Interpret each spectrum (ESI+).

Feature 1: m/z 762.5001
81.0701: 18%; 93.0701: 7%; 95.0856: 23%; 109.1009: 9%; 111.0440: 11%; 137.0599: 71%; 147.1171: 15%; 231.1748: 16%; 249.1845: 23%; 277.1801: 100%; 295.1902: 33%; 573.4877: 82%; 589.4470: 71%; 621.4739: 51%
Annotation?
Small ions: 147.1171 C11H15+, 111.0440 C6H7O2+, 109.1009 C8H13+, 95.0856 C7H11+, 93.0701 C7H9+, 81.0701 C6H9+. RT = 299 s

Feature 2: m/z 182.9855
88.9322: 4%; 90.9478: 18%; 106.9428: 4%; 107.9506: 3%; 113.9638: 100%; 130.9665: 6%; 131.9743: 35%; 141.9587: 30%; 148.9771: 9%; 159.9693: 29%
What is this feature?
Reads as inorganic or metal-containing ion. RT = 300 s

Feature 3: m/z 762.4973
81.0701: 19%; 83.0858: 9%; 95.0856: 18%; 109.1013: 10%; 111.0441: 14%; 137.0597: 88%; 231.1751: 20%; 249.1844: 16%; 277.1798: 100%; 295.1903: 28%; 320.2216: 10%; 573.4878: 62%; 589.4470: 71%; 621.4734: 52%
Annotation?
Small ions: 111.0441 C6H7O2+, 109.1013 C8H13+, 95.0856 C7H11+, 83.0858 C6H11+, 81.0701 C6H9+. RT = 300 s

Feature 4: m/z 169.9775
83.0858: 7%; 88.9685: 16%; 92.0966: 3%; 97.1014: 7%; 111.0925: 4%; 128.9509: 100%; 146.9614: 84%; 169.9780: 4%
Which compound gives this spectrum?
Reads as inorganic or metal-containing ion. RT = 301 s

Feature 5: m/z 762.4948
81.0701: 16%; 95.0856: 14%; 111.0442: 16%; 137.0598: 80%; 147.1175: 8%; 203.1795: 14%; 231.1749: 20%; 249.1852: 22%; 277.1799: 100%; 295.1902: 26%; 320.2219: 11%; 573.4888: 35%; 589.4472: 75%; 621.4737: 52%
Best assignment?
Losses from the precursor: C2H8NO4P to 621.4737. Small ions: 147.1175 C11H15+, 111.0442 C6H7O2+, 95.0856 C7H11+, 81.0701 C6H9+. RT = 302 s

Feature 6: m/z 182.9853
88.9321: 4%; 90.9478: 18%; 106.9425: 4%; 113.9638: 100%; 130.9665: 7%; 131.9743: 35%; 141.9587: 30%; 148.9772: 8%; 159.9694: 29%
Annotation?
Reads as inorganic or metal-containing ion. RT = 306 s

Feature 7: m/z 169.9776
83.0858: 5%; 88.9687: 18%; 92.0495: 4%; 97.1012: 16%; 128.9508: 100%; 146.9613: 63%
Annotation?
Reads as inorganic or metal-containing ion. RT = 307 s

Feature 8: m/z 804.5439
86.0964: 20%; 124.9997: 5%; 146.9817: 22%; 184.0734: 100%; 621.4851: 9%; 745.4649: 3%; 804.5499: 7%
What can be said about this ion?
Best ion formula, uncertain: C44H78NNaO8P+. What was isolated is the M+2 isotope of that ion. RT = 310 s

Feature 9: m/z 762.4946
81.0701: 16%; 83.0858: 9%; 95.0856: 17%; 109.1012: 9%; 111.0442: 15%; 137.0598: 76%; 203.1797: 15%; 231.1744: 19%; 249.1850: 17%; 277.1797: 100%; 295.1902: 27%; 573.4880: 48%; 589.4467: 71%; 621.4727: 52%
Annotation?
Small ions: 111.0442 C6H7O2+, 109.1012 C8H13+, 95.0856 C7H11+, 83.0858 C6H11+, 81.0701 C6H9+. RT = 313 s

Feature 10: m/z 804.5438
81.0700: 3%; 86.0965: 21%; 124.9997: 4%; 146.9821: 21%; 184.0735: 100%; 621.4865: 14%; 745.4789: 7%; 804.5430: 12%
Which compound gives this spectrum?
Best ion formula, uncertain: C44H78NNaO8P+. What was isolated is the M+2 isotope of that ion. RT = 314 s

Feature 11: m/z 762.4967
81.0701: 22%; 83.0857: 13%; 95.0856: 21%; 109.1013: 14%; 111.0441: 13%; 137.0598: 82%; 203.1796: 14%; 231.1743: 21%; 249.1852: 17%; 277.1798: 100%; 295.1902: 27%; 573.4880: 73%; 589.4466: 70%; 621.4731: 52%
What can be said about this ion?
Small ions: 111.0441 C6H7O2+, 109.1013 C8H13+, 95.0856 C7H11+, 83.0857 C6H11+, 81.0701 C6H9+. RT = 316 s

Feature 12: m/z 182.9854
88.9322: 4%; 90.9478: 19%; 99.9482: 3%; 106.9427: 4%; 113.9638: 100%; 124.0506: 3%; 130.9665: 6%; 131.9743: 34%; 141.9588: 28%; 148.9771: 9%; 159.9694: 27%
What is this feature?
Reads as inorganic or metal-containing ion. RT = 317 s

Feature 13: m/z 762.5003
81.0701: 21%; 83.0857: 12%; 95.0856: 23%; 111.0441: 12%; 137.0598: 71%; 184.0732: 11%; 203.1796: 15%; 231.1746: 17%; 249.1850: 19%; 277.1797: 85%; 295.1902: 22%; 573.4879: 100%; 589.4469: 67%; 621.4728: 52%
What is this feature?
Small ions: 111.0441 C6H7O2+, 95.0856 C7H11+, 83.0857 C6H11+, 81.0701 C6H9+. RT = 318 s

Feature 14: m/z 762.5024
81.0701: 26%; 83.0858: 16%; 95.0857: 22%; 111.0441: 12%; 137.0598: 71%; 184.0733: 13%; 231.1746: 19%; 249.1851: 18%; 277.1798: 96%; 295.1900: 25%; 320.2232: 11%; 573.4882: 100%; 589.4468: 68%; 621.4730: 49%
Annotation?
Small ions: 111.0441 C6H7O2+, 95.0857 C7H11+, 83.0858 C6H11+, 81.0701 C6H9+. RT = 319 s

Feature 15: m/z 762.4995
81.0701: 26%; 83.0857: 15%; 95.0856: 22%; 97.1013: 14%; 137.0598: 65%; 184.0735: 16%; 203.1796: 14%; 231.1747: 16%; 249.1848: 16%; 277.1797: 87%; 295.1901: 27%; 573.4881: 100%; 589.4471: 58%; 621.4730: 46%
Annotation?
Small ions: 97.1013 C7H13+, 95.0856 C7H11+, 83.0857 C6H11+, 81.0701 C6H9+. RT = 320 s

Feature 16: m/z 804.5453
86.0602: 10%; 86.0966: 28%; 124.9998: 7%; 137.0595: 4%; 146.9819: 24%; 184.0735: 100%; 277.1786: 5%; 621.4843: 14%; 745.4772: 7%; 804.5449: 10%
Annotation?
Small ions: 86.0966 C5H12N+, 86.0602 C4H8NO+. RT = 321 s

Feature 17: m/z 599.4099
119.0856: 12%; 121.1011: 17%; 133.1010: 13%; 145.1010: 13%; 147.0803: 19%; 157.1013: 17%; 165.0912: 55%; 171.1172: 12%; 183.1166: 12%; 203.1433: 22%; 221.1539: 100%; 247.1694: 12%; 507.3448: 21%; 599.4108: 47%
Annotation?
Best ion formula, uncertain: C40H55O4+. RT = 321 s.
Peaks: 119.0856 = C9H11+ | 121.1011 = C9H13+ | 133.1010 = C10H13+ | 145.1010 = C11H13+ | 147.0803 = C10H11O+ | 157.1013 = C12H13+ | 165.0912 = C10H13O2+ | 171.1172 = C13H15+ | 183.1166 = C14H15+ | 203.1433 = C14H19O+ | 221.1539 = C14H21O2+ | 247.1694 = C16H23O2+ | 599.4108 = C40H55O4+ precursor

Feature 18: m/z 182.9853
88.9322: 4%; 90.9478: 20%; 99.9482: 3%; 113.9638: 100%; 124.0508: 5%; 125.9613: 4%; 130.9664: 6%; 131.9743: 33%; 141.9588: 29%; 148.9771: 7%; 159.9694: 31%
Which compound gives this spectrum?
Reads as inorganic or metal-containing ion. RT = 322 s

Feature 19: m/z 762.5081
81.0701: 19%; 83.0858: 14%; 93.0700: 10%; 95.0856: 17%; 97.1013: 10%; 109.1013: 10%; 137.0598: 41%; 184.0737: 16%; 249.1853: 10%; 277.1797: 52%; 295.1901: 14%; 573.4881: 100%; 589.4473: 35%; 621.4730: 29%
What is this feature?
Small ions: 109.1013 C8H13+, 97.1013 C7H13+, 95.0856 C7H11+, 93.0700 C7H9+, 83.0858 C6H11+, 81.0701 C6H9+. RT = 323 s

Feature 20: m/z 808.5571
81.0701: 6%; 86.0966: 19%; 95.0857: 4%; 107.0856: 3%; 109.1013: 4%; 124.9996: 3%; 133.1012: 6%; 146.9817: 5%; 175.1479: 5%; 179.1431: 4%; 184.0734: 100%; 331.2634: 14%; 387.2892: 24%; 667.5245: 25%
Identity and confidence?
Small ions: 133.1012 C10H13+, 86.0966 C5H12N+, 81.0701 C6H9+. RT = 324 s

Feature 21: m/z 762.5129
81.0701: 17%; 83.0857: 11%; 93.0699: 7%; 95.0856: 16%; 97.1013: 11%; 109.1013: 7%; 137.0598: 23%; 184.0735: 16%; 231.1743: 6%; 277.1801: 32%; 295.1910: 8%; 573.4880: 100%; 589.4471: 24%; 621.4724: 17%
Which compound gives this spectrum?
Small ions: 109.1013 C8H13+, 97.1013 C7H13+, 95.0856 C7H11+, 93.0699 C7H9+, 83.0857 C6H11+, 81.0701 C6H9+. RT = 325 s

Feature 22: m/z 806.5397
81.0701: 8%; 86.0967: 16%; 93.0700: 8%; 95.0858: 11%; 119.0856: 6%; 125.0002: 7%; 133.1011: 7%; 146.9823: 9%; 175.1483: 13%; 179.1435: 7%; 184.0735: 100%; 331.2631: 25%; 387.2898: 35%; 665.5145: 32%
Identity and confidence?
Small ions: 133.1011 C10H13+, 119.0856 C9H11+, 95.0858 C7H11+, 93.0700 C7H9+, 86.0967 C5H12N+, 81.0701 C6H9+. RT = 326 s

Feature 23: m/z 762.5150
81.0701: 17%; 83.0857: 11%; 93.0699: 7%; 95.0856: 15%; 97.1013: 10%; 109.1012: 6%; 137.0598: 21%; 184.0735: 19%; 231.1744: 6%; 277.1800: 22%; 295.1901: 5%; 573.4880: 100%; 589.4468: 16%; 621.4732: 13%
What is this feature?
Small ions: 109.1012 C8H13+, 97.1013 C7H13+, 95.0856 C7H11+, 93.0699 C7H9+, 83.0857 C6H11+, 81.0701 C6H9+. RT = 326 s

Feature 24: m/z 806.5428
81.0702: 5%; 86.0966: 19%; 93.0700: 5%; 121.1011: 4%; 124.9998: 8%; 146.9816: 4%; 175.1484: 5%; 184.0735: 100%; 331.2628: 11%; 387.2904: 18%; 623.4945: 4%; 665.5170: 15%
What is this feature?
Small ions: 86.0966 C5H12N+, 81.0702 C6H9+. RT = 331 s

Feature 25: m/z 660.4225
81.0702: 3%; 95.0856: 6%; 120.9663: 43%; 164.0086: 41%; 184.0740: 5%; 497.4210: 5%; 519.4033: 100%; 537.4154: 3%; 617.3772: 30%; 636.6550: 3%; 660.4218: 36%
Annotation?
Tentatively the lipid PE 27:0;O (C32H64NO9P, [M+Na]+). RT = 332 s.
Peaks: 95.0856 = C7H11+ | 164.0086 = C2H8NNaO4P+ | 497.4210 = C30H57O5+ (loss of C2H7NNaO4P) | 519.4033 = C30H56NaO5+ (loss of C2H8NO4P) | 617.3772 = C30H59NaO9P+ (loss of C2H5N) | 660.4218 = C32H64NNaO9P+ precursor

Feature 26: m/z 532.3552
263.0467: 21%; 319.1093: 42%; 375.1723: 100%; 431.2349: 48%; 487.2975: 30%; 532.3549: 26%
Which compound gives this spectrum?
Losses from the precursor: C2H7N to 487.2975. Tentative formulas, best first: C31H51NO4P+ (100% of fragment height). RT = 334 s

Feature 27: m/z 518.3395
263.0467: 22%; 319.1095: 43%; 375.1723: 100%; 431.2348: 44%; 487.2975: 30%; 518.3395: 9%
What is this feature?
Losses from the precursor: CH5N to 487.2975. Tentative formulas, best first: C30H49NO4P+ (100% of fragment height). RT = 334 s

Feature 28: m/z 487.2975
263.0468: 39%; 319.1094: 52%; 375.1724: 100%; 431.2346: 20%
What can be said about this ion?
Tentatively CC(C)(C)c1cc2c(c(C(C)(C)C)c1)OP(=O)(O)Oc1c(cc(C(C)(C)C)cc1C(C)(C)C)C2 (C29H43O4P, [M+H]+). Class: Organic phosphoric acids and derivatives. RT = 335 s.
Possible structures for C29H43O4P [M+H]+ (probability): 0.54 CC(C)(C)c1cc2c(c(C(C)(C)C)c1)OP(=O)(O)Oc1c(cc(C(C)(C)C)cc1C(C)(C)C)C2 | 0.04 CC(C)(C)c1ccc2c(C(C)(C)C)c1Cc1c(C(C)(C)C)ccc(c1C(C)(C)C)OP(=O)(O)O2 | 0.04 COP1(=O)Oc2c(cc(C(C)(C)C)cc2C(C)(C)C)-c2cc(C(C)(C)C)cc(C(C)(C)C)c2O1 | 0.04 CC(C)(C)c1cc2c(c(C(C)(C)C)c1)Cc1c(cc(C(C)(C)C)cc1C(C)(C)C)OP(=O)(O)O2 | 0.34 not listed
Peaks: 263.0468 = C13H12O4P+ | 319.1094 = C17H20O4P+ (loss of C12H24) | 375.1724 = C21H28O4P+ (loss of C8H16) | 431.2346 = C25H36O4P+ (loss of C4H8)

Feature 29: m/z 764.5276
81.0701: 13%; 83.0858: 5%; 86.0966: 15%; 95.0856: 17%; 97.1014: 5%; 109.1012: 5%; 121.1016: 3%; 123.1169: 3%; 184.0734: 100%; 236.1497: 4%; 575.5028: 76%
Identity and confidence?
Small ions: 109.1012 C8H13+, 97.1014 C7H13+, 95.0856 C7H11+, 86.0966 C5H12N+, 81.0701 C6H9+. RT = 338 s

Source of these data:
Organism: Cucumis melo
Acquired on: Q Exactive
Study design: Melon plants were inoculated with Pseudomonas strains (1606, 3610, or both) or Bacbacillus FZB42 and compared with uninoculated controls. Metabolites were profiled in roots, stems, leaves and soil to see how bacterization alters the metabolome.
Material: leaf 3
Treatment: Pseudomonas 1606
Title: bacterized plants
MassIVE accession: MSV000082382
